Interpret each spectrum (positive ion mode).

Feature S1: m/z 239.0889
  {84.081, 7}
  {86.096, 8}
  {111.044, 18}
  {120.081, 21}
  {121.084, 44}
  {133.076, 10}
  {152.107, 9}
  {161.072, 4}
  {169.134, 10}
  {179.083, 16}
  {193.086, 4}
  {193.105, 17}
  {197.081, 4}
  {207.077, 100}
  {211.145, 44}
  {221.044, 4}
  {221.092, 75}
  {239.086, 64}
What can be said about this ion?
Small ions: 133.076 C8H9N2+, 120.081 C8H10N+, 111.044 C6H7O2+, 86.096 C5H12N+, 84.081 C5H10N+. No confident formula. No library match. Retention time: 387 s.

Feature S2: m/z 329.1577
  {81.031, 2} <C3H6NaO+>
  {86.096, 1}
  {97.028, 3} <C5H5O2+>
  {101.060, 1}
  {111.044, 1} <C6H7O2+>
  {113.057, 8} <C4H10NaO2+>
  {166.870, 1}
  {167.032, 29} <C6H8NaO4+>
  {181.048, 1}
  {183.063, 2} <C7H12NaO4+>
  {209.080, 1}
  {239.087, 2}
  {257.100, 1}
  {297.094, 4}
  {311.071, 1}
  {311.107, 2}
  {329.157, 100} <C14H26NaO7+ (precursor)>
Best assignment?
Best ion formula, uncertain: C14H26NaO7+. Retention time: 387 s.

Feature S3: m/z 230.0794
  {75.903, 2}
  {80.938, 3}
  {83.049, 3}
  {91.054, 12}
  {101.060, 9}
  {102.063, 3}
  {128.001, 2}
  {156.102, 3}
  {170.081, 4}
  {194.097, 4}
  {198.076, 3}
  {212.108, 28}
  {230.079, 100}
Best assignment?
Ion formula C11H13NNaO3+; adduct and structure open. Another ion of the same compound would help confirm this. Retention time: 389 s.

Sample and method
Organism: Serratia plymuthica
Instrument: Q-Exactive
Preparation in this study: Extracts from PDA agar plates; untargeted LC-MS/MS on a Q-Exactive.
Treatment: monoculture
Medium: PDA agar
Title: Fusarium - Serratia Interaction
Tags: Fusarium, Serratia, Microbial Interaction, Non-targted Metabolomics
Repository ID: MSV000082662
